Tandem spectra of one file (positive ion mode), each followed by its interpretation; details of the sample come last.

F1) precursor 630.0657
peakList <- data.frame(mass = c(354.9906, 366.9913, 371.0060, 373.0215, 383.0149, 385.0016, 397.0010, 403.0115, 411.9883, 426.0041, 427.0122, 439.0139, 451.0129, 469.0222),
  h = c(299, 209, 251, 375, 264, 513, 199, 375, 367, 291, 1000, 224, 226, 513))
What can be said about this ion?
Unassigned. It comes off at 5.2 min.

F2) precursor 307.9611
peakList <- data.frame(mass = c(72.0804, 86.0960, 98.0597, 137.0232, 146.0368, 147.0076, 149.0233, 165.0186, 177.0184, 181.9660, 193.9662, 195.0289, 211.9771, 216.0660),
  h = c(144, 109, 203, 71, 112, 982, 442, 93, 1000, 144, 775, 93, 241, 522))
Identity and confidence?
Low-mass fragments fit 98.0597 C5H8NO+, 86.0960 C5H12N+, 72.0804 C4H10N+. It comes off at 5.2 min.

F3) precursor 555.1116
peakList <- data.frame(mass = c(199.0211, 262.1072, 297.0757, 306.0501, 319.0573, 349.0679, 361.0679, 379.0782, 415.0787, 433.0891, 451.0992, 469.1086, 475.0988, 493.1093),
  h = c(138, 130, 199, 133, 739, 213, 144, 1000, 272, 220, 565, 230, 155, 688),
  ann = c("C6H8NaO6+", NA, "C17H13O5+", "C16H11NaO5+•", "C17H12NaO5+", "C18H14NaO6+", "C19H14NaO6+", "C19H16NaO7+", NA, "C22H18NaO8+", "C22H20NaO9+", "C22H22NaO10+ (C3H2O3 lost)", "C24H20NaO9+ (CH4O4 lost)", "C24H22NaO10+ (CH2O3 lost)"))
What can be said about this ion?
Tentative composition C25H24NaO13+. Confidence 0.82. It comes off at 5.2 min.

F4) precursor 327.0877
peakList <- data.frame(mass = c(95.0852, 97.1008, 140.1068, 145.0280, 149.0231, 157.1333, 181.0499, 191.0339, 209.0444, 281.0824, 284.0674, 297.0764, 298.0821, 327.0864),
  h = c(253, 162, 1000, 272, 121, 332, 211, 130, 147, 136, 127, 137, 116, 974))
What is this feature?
Mass differences fit CH2O to 297.0764, CH2O2 to 281.0824. Low-mass fragments fit 97.1008 C7H13+, 95.0852 C7H11+. It comes off at 5.2 min.

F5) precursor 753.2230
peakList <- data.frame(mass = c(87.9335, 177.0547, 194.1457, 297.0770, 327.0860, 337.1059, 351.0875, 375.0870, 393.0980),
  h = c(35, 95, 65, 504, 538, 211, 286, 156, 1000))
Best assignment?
Ion formula C34H41O19+; adduct and structure open. It comes off at 5.2 min.

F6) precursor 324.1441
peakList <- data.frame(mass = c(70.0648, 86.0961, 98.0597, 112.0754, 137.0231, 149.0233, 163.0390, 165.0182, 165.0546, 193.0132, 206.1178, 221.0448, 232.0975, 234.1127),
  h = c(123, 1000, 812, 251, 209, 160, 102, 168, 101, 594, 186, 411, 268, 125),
  ann = c("C4H8N+", "C5H12N+", "C5H8NO+", "C6H10NO+", "C7H5O3+", "C8H5O3+", "C9H7O3+", "C8H5O4+", "C9H9O3+", "C9H5O5+", "C12H16NO2+", "C11H9O5+", NA, "C13H16NO3+ (C3H6O3 lost)"))
What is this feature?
Tentative composition C16H22NO6+. Confidence 0.83. It comes off at 5.2 min.

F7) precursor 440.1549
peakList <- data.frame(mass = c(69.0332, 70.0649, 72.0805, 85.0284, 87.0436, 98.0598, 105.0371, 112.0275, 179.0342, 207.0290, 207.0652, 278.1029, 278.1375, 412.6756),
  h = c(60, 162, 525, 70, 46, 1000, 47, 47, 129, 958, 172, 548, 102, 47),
  ann = c("C4H5O+", "C4H8N+", "C4H10N+", "C4H5O2+", "C4H7O2+", "C5H8NO+", NA, NA, "C9H7O4+", "C10H7O5+", "C11H11O4+", NA, "C15H20NO4+", NA))
Annotation?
Tentative composition C20H26NO10+. Confidence 0.70. It comes off at 5.3 min.

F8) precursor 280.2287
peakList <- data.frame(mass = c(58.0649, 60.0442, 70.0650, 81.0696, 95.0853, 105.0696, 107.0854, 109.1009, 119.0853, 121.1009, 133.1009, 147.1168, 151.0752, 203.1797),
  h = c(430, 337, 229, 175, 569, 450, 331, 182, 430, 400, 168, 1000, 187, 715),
  ann = c("C3H8N+", "C2H6NO+", "C4H8N+", "C6H9+", "C7H11+", "C8H9+", "C8H11+", "C8H13+", "C9H11+", "C9H13+", "C10H13+", "C11H15+", "C9H11O2+", "C15H23+ (C2H7NO2 lost)"))
Best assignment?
Ion C17H30NO2+, likely [M+H]+ of C17H29NO2; structure open. Confidence 0.77. It comes off at 5.3 min.

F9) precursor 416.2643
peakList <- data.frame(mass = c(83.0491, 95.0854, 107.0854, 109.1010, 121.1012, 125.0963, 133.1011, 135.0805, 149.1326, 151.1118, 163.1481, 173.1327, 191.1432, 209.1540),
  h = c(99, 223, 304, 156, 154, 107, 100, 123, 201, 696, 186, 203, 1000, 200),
  ann = c("C5H7O+", "C7H11+", "C8H11+", "C8H13+", "C9H13+", "C8H13O+", "C10H13+", "C9H11O+", "C11H17+", "C10H15O+", "C12H19+", "C13H17+", "C13H19O+", "C13H21O2+"))
Identity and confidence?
Ion C21H38NO7+, likely [M+NH4]+ of C21H34O7; structure open. Confidence 0.83. It comes off at 5.3 min.

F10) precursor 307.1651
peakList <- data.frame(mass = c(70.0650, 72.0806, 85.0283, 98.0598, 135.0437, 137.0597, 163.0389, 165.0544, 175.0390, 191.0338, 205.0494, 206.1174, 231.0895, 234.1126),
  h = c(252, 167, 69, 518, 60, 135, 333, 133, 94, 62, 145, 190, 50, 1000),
  ann = c("C4H8N+", "C4H10N+", "C4H5O2+", "C5H8NO+", "C8H7O2+", "C8H9O2+", "C9H7O3+", "C9H9O3+", "C10H7O3+", "C10H7O4+", "C11H9O4+", "C12H16NO2+", NA, "C13H16NO3+ (C3H7NO lost)"))
What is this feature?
Ion C16H23N2O4+, likely [M+H]+ of C16H22N2O4; structure open. Confidence 0.81. It comes off at 5.5 min.

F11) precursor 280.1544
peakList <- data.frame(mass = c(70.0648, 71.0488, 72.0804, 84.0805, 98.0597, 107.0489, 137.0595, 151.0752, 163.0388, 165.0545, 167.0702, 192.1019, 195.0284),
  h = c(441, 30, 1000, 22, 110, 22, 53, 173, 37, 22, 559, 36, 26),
  ann = c("C4H8N+", NA, "C4H10N+", NA, "C5H8NO+", NA, "C8H9O2+", "C9H11O2+", NA, NA, "C9H11O3+", NA, NA))
Annotation?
Tentative composition C15H22NO4+. Confidence 0.78. It comes off at 5.5 min.

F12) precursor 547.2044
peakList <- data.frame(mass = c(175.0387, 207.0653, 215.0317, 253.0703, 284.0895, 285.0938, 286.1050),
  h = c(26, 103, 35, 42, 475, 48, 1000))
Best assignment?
Formula candidates: C28H32N2NaO8+, score 0.25. It comes off at 5.6 min.

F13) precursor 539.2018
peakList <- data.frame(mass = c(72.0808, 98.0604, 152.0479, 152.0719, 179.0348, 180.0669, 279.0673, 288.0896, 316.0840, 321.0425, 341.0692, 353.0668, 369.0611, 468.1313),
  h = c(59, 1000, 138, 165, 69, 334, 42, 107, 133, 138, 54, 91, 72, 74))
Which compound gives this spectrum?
Low-mass fragments fit 98.0604 C5H8NO+, 72.0808 C4H10N+. It comes off at 5.6 min.

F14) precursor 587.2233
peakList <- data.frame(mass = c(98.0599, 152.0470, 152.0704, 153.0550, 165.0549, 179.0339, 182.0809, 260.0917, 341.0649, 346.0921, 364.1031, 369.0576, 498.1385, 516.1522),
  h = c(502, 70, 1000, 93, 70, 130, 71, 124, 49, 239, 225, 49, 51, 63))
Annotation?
Low-mass fragments fit 152.0704 C8H10NO2+, 98.0599 C5H8NO+. It comes off at 5.6 min.

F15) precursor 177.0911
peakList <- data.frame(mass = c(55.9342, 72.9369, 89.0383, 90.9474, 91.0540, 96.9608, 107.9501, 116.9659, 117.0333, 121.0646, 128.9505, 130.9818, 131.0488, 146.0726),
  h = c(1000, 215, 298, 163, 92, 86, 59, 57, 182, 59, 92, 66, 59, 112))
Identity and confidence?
Tentative composition C11H13O2+. May be an in-source fragment. Much of the strong signal is not assigned to this ion. It comes off at 5.7 min.

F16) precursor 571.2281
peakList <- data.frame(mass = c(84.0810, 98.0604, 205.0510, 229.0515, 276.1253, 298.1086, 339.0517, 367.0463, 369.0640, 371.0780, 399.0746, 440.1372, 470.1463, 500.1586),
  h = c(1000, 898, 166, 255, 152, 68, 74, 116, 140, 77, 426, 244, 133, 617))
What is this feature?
Low-mass fragments fit 98.0604 C5H8NO+, 84.0810 C5H10N+. Possible markers: 84.0810 (lysine or pipecolate immonium). It comes off at 5.8 min.

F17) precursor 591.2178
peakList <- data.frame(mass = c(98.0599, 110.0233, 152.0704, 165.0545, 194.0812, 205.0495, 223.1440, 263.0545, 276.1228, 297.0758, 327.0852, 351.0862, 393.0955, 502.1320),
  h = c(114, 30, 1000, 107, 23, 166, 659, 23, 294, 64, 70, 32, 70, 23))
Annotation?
Low-mass fragments fit 152.0704 C8H10NO2+, 98.0599 C5H8NO+. Formula candidates: C28H35N2O12+, score 0.44. It comes off at 5.8 min.

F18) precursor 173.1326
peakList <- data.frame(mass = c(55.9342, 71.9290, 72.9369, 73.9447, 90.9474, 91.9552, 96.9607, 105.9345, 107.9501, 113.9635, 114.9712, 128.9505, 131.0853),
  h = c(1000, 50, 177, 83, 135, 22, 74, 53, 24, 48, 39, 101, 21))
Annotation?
Likely inorganic or metal-containing ion. Confidence 0.80. It comes off at 5.8 min.

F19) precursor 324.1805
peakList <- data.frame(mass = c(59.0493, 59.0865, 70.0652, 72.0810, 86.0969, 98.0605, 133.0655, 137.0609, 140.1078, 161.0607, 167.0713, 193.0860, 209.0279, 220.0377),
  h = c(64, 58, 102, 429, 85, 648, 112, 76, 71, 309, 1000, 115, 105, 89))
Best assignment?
Tentative composition C17H26NO5+. It comes off at 5.9 min.

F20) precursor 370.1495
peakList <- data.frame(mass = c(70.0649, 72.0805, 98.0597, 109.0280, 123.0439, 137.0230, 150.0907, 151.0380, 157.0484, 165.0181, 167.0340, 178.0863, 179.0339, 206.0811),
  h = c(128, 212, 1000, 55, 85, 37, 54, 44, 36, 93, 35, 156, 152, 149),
  ann = c("C4H8N+", "C4H10N+", "C5H8NO+", "C6H5O2+", "C7H7O2+", NA, "C9H12NO+", "C8H7O3+", NA, "C8H5O4+", NA, "C10H12NO2+", "C9H7O4+", "C11H12NO3+"))
Best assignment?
Tentative composition C17H24NO8+. Confidence 0.71. It comes off at 5.9 min.

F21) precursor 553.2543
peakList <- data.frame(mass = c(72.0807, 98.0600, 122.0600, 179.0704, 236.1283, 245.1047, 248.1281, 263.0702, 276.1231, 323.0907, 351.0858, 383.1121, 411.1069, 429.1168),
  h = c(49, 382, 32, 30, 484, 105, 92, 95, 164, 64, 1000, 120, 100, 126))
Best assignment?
Low-mass fragments fit 98.0600 C5H8NO+. Formula candidates: C30H37N2O8+, score 0.35. It comes off at 6.0 min.

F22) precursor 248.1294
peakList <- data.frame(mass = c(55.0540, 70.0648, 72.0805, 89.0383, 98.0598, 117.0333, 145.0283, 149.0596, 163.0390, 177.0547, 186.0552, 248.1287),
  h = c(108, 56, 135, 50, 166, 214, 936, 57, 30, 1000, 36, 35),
  ann = c("C4H7+", "C4H8N+", "C4H10N+", "C7H5+", "C5H8NO+", "C8H5O+", "C9H5O2+", "C9H9O2+ (C5H9NO lost)", NA, "C10H9O3+ (C4H9N lost)", NA, "C14H18NO3+ precursor"))
Annotation?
Ion C14H18NO3+, likely [M+H]+ of C14H17NO3; structure open. Confidence 0.72. It comes off at 6.1 min.
Chance of each structure for C14H17NO3 [M+H]+: 0.48 COc1cc(C=CC(=O)N2CCCC2)ccc1O; 0.52 none of these

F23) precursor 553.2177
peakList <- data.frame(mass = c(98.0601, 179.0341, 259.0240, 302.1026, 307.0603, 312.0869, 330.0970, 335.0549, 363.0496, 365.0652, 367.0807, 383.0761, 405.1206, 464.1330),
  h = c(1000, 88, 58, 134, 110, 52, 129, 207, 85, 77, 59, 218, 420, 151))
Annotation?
Low-mass fragments fit 98.0601 C5H8NO+. Formula candidates: C29H33N2O9+, score 0.31. It comes off at 6.1 min.

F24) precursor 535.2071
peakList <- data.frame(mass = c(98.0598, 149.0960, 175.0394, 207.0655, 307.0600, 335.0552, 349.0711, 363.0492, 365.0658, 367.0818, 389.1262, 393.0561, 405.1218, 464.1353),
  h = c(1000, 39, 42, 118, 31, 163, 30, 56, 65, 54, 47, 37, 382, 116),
  ann = c("C5H8NO+", NA, "C10H7O3+", "C11H11O4+", NA, "C19H11O6+", NA, "C20H11O7+", "C20H13O7+", "C20H15O7+", "C26H17N2O2+", NA, "C26H17N2O3+", NA))
Which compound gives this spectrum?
Tentative composition C29H31N2O8+. Confidence 0.51. It comes off at 6.1 min.

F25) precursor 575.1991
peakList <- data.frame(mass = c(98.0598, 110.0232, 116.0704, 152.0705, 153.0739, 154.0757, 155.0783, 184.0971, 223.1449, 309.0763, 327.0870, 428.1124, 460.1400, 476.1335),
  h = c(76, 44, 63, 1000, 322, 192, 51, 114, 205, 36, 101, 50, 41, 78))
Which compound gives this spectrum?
Low-mass fragments fit 152.0705 C8H10NO2+, 116.0704 C5H10NO2+, 98.0598 C5H8NO+. It comes off at 6.1 min.

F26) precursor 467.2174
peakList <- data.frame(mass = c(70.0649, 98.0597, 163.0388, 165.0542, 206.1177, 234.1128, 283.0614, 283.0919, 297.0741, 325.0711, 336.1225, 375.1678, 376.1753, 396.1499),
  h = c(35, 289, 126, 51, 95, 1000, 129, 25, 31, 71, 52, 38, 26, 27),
  ann = c(NA, "C5H8NO+", "C9H7O3+", "C9H9O3+", "C12H16NO2+", "C13H16NO3+", NA, NA, NA, "C18H13O6+", "C20H18NO4+", NA, NA, NA))
Identity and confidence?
Tentative composition C26H31N2O6+. Confidence 0.58. It comes off at 6.1 min.

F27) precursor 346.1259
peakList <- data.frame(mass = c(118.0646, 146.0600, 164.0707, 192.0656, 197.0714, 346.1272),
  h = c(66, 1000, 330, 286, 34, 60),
  ann = c("C8H8N+", "C9H8NO+", "C9H10NO2+", "C10H10NO3+", NA, "C16H21NNaO6+ precursor"))
Best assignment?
Ion C16H21NNaO6+, likely [M+Na]+ of C16H21NO6; structure open. This ion alone may not settle the call. Confidence 0.81. It comes off at 6.1 min.

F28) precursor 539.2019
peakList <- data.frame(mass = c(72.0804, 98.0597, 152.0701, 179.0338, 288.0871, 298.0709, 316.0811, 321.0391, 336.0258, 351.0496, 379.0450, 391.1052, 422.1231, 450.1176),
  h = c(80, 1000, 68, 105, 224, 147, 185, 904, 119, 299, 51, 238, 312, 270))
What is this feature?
Low-mass fragments fit 152.0701 C8H10NO2+, 98.0597 C5H8NO+, 72.0804 C4H10N+. Formula candidates: C28H31N2O9+, score 0.43. It comes off at 6.2 min.

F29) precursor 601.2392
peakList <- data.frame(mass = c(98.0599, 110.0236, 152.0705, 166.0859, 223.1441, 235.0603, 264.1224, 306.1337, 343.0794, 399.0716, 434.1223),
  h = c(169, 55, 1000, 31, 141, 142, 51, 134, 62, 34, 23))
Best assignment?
Low-mass fragments fit 152.0705 C8H10NO2+, 110.0236 C5H4NO2+, 98.0599 C5H8NO+. It comes off at 6.2 min.

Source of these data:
Organism or sample type: Piper
Acquired on: Orbitrap ID-X
Preparation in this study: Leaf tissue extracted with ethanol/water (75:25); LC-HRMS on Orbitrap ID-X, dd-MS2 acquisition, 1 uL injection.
Material: leaf
Method: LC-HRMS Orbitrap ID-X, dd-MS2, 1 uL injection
Extract: ethanol/water 75:25
Dataset: Piper Plants LC-HRMS Screening
Accession: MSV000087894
